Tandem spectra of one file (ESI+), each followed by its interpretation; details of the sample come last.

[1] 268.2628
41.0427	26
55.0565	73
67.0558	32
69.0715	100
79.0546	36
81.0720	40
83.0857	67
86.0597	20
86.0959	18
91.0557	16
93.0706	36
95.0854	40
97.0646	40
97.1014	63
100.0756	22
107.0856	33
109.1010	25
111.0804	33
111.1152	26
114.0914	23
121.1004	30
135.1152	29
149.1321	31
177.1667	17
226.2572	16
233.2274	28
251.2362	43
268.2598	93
Mass differences fit NH3 to 251.2362. By mass alone: 97.1014 C7H13+, 86.0597 C4H8NO+, 83.0857 C6H11+. RT 8.6 min.

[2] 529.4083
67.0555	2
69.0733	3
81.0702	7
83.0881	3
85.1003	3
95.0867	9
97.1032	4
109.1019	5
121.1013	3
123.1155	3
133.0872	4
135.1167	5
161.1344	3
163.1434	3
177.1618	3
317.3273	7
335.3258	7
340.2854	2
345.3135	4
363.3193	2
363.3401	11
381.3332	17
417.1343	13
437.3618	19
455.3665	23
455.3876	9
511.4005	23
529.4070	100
Mass differences fit H2O to 511.4005. C30H57O7+; most likely C30H56O7 as [M+H]+. No structure assigned. A better scan would help confirm this. Estimated probability 0.73. RT 8.6 min.

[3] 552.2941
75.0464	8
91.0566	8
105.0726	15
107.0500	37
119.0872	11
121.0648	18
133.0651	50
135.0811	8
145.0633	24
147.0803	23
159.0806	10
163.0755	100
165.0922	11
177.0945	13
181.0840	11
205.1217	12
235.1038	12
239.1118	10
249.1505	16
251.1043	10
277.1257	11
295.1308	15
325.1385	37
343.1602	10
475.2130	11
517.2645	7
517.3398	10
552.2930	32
Ion formula probably C32H42NO7+. Estimated probability 0.80. RT 8.6 min.

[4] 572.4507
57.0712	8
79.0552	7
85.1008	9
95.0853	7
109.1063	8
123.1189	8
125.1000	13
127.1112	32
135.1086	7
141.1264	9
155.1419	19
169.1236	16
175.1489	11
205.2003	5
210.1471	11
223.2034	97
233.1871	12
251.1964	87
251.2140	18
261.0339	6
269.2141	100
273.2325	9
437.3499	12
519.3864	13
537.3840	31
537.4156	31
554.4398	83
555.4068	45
Mass differences fit H2O to 554.4398, H2O + NH3 to 537.4156. By mass alone: 169.1236 C10H17O2+, 85.1008 C6H13+, 57.0712 C4H9+. RT 8.6 min.

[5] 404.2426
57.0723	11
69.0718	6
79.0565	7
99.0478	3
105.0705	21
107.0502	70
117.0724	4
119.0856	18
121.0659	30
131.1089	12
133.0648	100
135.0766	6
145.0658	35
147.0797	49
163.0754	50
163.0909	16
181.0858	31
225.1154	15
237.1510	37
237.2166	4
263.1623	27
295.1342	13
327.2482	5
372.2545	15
C23H34NO5+; most likely C23H33NO5 as [M+H]+. No structure assigned. Estimated probability 0.87. RT 8.6 min.

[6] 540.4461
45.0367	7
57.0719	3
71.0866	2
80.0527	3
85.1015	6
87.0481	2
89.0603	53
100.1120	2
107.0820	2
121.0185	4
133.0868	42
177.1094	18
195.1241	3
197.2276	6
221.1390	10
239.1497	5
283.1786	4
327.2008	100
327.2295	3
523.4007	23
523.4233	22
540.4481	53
Fragment formulas: 523.4233 C28H59O8+, 327.2008 C14H31O8+, 239.1497 C10H23O6+, 197.2276 C14H29+, 85.1015 C6H13+. Tentatively CCCCCCCCCCCCCCOCCOCCOCCOCCOCCOCCOCCO or a related isomer (C28H58O8, [M+NH4]+). Likely class: Organooxygen compounds. Estimated probability 0.58. RT 8.6 min.
Candidates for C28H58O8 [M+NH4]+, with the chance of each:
58% CCCCCCCCCCCCCCOCCOCCOCCOCCOCCOCCOCCO
42% not listed

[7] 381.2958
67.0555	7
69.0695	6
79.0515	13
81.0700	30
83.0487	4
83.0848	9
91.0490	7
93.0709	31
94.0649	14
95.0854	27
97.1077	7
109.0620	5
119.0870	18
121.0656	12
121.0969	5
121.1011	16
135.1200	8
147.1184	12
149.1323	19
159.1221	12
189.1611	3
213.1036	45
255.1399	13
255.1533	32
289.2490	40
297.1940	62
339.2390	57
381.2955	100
By mass alone: 95.0854 C7H11+, 93.0709 C7H9+, 81.0700 C6H9+. RT 8.6 min.

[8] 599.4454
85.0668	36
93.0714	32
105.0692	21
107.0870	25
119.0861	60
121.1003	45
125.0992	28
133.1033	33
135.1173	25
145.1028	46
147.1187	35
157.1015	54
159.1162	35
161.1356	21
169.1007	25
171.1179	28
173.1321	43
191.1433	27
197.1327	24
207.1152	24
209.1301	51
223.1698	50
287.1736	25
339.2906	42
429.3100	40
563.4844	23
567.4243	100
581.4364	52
Mass differences fit H2O to 581.4364. By mass alone: 157.1015 C12H13+, 135.1173 C10H15+, 119.0861 C9H11+. RT 8.6 min.

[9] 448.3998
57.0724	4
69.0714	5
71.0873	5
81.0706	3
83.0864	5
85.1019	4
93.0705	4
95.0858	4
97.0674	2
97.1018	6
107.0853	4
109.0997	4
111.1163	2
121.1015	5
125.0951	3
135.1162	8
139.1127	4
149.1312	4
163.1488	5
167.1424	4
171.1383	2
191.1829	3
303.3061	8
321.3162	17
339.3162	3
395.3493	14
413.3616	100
Mass differences fit H2O + NH3 to 413.3616. Assigned ions: 413.3616 C25H49O4+, 395.3493 C25H47O3+, 321.3162 C22H41O+, 303.3061 C22H39+, 135.1162 C10H15+, 97.1018 C7H13+. Tentatively the lipid MG 22:0;O (C25H50O5, [M+NH4]+). Estimated probability 0.67. RT 8.6 min.

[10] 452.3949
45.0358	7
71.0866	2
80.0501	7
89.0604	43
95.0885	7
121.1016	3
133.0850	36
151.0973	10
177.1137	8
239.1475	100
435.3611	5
Assigned ions: 239.1475 C10H23O6+, 151.0973 C6H15O4+. [M+NH4]+ of C24H50O6; probably CCCCCCCCCCCCCCOCCOCCOCCOCCOCCO or a near isomer. Likely class: Organooxygen compounds. Estimated probability 0.73. RT 8.6 min.
Candidates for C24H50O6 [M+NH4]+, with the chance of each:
73% CCCCCCCCCCCCCCOCCOCCOCCOCCOCCO
27% not listed

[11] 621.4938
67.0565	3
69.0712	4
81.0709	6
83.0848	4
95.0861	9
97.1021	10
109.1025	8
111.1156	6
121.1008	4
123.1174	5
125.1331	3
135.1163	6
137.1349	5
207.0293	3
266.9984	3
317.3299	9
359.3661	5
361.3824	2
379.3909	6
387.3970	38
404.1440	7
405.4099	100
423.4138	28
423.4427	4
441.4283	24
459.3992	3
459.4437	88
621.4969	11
Mass differences fit C6H10O5 to 459.4437, C6H12O6 to 441.4283. The ion is C34H69O9+. Some main peaks are unassigned, so the spectrum may be mixed. RT 8.6 min.

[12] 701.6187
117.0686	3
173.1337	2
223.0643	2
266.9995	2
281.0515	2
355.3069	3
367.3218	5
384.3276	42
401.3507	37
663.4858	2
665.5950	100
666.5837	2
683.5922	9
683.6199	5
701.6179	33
Mass differences fit 2 H2O to 665.5950. Fragment formulas: 665.5950 C44H77N2O2+, 401.3507 C26H45N2O+, 384.3276 C26H42NO+, 367.3218 C23H43O3+. Tentatively CCCCCCC(O)CCCCCCCCCCC(=O)NCc1cccc(CNC(=O)CCCCCCCCCCC(O)CCCCCC)c1 or a related isomer (C44H80N2O4, [M+H]+). Likely class: Fatty Acyls. Estimated probability 0.53. RT 8.6 min.
Candidates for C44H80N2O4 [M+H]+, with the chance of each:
53% CCCCCCC(O)CCCCCCCCCCC(=O)NCc1cccc(CNC(=O)CCCCCCCCCCC(O)CCCCCC)c1
5% CCCCCCC(O)CCCCCCCCCCC(=O)NCc1ccc(CNC(=O)CCCCCCCCCCC(O)CCCCCC)cc1
42% not listed

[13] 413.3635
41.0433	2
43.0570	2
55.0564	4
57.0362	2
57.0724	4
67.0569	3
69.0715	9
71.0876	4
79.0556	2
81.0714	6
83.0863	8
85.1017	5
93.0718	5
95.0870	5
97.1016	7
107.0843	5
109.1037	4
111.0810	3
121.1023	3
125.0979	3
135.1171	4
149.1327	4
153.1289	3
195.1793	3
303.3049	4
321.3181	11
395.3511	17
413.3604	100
Mass differences fit H2O to 395.3511. The ion is C25H49O4+. RT 8.7 min.

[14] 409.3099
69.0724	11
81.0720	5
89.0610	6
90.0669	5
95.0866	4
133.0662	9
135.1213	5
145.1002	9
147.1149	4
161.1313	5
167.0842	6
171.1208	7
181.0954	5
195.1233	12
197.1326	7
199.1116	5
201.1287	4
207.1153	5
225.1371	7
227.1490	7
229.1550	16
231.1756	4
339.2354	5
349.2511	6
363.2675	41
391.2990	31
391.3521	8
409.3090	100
Mass differences fit H2O to 391.2990, C2H6O to 363.2675. Ion formula probably C28H41O2+. Estimated probability 0.81. RT 8.7 min.
Candidates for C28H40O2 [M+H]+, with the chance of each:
14% Ganodermaside B, CC(C)C(C)C=CC(C)C1CC(O)C2=C3C=CC4=CC(=O)CCC4(C)C3CCC21C
5% CC(C)C(C)C=CC(C)C1CCC2=C3C=CC4=CC(=O)CCC4(C)C3(O)CCC21C
4% 23r-hydroxy-(20z,24r)-ergosta-4,6,8(14),20(22)-tetraen3-one, CC(=CC(O)C(C)C(C)C)C1CCC2=C3C=CC4=CC(=O)CCC4(C)C3CCC21C
77% not listed

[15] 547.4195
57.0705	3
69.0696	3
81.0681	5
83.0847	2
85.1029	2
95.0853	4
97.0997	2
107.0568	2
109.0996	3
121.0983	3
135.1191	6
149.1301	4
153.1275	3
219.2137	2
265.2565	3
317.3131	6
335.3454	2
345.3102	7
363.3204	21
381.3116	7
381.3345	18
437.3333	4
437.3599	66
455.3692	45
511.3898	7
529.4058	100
Mass differences fit H2O to 529.4058. Tentatively bis(2,3-dihydroxypropyl) tetracosanedioate, O=C(CCCCCCCCCCCCCCCCCCCCCCC(=O)OCC(O)CO)OCC(O)CO or a related isomer (C30H58O8, [M+H]+). Likely class: Glycerolipids. Estimated probability 0.51. RT 8.7 min.
Candidates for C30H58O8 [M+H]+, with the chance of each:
36% bis(2,3-dihydroxypropyl) tetracosanedioate, O=C(CCCCCCCCCCCCCCCCCCCCCCC(=O)OCC(O)CO)OCC(O)CO
64% not listed

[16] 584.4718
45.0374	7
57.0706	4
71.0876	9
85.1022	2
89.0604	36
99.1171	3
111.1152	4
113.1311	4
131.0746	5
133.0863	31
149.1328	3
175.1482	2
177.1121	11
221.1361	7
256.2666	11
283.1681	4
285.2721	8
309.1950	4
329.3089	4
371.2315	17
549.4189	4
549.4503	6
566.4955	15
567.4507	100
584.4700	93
Assigned ions: 567.4507 C30H63O9+, 177.1121 C8H17O4+, 133.0863 C6H13O3+, 89.0604 C4H9O2+. Tentatively CCCCCCCCCCCCCCOCCOCCOCCOCCOCCOCCOCCOCCO or a related isomer (C30H62O9, [M+NH4]+). Likely class: Organooxygen compounds. Estimated probability 0.51. RT 8.7 min.
Candidates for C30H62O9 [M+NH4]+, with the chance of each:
39% CCCCCCCCCCCCCCOCCOCCOCCOCCOCCOCCOCCOCCO
61% not listed

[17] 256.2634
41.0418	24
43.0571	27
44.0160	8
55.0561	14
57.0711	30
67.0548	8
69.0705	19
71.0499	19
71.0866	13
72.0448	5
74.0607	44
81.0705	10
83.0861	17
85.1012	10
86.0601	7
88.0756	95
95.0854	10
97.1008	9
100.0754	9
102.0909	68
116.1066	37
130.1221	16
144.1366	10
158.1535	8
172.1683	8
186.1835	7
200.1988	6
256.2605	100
Formula candidates: C16H34NO+, score 0.89. Top candidate: [M+H]+ of C16H33NO. Assuming C16H34NO+: fragments: 116.1066 C6H14NO+, 102.0909 C5H12NO+, 88.0756 C4H10NO+, 74.0607 C3H8NO+. RT 8.7 min.

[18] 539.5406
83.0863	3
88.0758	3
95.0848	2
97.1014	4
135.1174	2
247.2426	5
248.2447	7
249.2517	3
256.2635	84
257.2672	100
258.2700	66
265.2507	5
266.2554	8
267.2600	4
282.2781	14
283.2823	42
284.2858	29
Ion formula probably C34H69N2O2+. What was isolated is the M+2 isotope of that ion. RT 8.8 min.

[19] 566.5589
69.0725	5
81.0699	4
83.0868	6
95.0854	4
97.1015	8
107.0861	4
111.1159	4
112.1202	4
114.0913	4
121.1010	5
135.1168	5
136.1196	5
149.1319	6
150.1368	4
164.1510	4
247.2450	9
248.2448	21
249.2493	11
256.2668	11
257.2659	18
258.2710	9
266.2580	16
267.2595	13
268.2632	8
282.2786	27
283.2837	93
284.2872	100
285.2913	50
By mass alone: 135.1168 C10H15+, 97.1015 C7H13+, 83.0868 C6H11+. RT 8.8 min.

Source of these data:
Source given for the study: unidentified soil organisms
Instrument: TripleTOF 5600
Material: soil
Method: positive mode, TripleTOF 5600
Dataset: Nitrogen deposition soil samples
